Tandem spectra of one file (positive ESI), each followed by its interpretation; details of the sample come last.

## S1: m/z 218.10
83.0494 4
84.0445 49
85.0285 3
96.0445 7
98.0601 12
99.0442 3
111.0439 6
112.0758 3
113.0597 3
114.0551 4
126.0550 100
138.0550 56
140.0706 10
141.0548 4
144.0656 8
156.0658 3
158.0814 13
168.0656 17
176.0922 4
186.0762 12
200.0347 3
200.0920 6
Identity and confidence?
Fragments with one fitting formula: 144.0656 C6H10NO3+. Eluted at 81 s.

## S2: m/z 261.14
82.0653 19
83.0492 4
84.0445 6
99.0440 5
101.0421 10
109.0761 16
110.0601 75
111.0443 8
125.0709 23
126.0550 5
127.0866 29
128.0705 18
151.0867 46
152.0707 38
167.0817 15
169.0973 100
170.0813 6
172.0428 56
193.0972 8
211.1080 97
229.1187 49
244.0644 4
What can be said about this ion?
Fragments with one fitting formula: 169.0973 C8H13N2O2+, 127.0866 C6H11N2O+, 110.0601 C6H8NO+, 109.0761 C6H9N2+, 84.0445 C4H6NO+, 82.0653 C5H8N+. Eluted at 85 s.

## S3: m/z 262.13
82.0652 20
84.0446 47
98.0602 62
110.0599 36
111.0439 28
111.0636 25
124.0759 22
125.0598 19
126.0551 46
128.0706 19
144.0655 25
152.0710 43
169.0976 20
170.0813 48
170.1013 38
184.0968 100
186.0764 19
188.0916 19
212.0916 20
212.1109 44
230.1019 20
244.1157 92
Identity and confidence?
Fragments with one fitting formula: 170.0813 C8H12NO3+, 144.0655 C6H10NO3+, 128.0706 C6H10NO2+, 126.0551 C6H8NO2+, 125.0598 C7H9O2+, 124.0759 C7H10NO+, 111.0439 C6H7O2+, 110.0599 C6H8NO+, 98.0602 C5H8NO+, 84.0446 C4H6NO+, 82.0652 C5H8N+. Possible markers: 84.0446 (glutamate or glutamine fragment). Eluted at 85 s.

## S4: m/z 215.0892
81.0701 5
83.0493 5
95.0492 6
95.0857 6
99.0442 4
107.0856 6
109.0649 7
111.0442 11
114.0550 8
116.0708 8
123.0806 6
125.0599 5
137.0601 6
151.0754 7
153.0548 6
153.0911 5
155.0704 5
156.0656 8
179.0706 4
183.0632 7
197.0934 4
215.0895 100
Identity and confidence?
Fragments with one fitting formula: 156.0656 C7H10NO3+. Eluted at 88 s.

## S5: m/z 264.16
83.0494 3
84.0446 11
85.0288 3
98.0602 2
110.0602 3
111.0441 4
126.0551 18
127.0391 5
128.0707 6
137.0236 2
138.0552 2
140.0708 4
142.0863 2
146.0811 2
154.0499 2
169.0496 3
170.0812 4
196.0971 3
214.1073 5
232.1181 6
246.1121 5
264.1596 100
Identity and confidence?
Fragments with one fitting formula: 170.0812 C8H12NO3+, 154.0499 C7H8NO3+, 146.0811 C6H12NO3+, 142.0863 C7H12NO2+, 140.0708 C7H10NO2+, 138.0552 C7H8NO2+, 128.0707 C6H10NO2+, 127.0391 C6H7O3+, 126.0551 C6H8NO2+, 111.0441 C6H7O2+, 110.0602 C6H8NO+, 98.0602 C5H8NO+, 85.0288 C4H5O2+, 84.0446 C4H6NO+, 83.0494 C5H7O+. Possible markers: 84.0446 (glutamate or glutamine fragment). Eluted at 89 s.

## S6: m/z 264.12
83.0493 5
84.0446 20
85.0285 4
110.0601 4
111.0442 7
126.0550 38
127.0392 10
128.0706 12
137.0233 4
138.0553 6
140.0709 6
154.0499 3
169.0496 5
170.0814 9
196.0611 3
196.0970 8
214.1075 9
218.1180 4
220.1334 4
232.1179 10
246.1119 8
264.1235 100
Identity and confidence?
Fragments with one fitting formula: 170.0814 C8H12NO3+, 169.0496 C8H9O4+, 154.0499 C7H8NO3+, 140.0709 C7H10NO2+, 138.0553 C7H8NO2+, 128.0706 C6H10NO2+, 127.0392 C6H7O3+, 126.0550 C6H8NO2+, 111.0442 C6H7O2+, 110.0601 C6H8NO+, 85.0285 C4H5O2+, 84.0446 C4H6NO+, 83.0493 C5H7O+. Possible markers: 84.0446 (glutamate or glutamine fragment). Eluted at 90 s.

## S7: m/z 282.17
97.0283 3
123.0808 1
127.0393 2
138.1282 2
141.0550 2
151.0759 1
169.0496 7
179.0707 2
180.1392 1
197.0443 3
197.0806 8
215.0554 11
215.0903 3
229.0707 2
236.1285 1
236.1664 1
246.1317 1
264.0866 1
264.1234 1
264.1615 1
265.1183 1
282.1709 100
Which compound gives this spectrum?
Fragments with one fitting formula: 169.0496 C8H9O4+, 151.0759 C9H11O2+, 141.0550 C7H9O3+, 138.1282 C9H16N+, 127.0393 C6H7O3+, 123.0808 C8H11O+, 97.0283 C5H5O2+. Eluted at 92 s.

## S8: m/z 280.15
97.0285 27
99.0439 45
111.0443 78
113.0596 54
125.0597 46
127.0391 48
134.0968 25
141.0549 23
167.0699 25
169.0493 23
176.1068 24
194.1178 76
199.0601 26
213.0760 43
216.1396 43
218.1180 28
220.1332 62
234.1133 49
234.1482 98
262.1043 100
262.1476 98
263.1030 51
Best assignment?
Fragments with one fitting formula: 134.0968 C9H12N+, 125.0597 C7H9O2+, 113.0596 C6H9O2+, 99.0439 C5H7O2+. Eluted at 92 s.

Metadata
Source given for the study: environmental samples
MS platform: Q Exactive
Run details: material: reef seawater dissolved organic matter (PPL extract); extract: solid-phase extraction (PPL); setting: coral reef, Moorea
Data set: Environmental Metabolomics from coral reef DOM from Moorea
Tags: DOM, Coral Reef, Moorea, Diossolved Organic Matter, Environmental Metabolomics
